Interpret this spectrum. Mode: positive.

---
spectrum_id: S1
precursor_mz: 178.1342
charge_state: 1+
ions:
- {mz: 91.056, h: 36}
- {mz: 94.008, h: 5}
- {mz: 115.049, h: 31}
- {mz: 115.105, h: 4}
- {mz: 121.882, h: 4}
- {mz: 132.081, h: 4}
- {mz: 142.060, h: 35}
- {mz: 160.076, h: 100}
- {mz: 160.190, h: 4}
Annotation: Ion formula probably C10H16N3+. Much of the strong signal is not assigned to this ion.

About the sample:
Sample origin: Colostethus imbricolus
MS platform: 6520 Quadrupole Time-of-Flight LC/MS
Material: skin
Project: Colostethus imbricolus - SBCN column
Tags: TTX, Dendrobatoidea, Poison frogs, Alkaloids
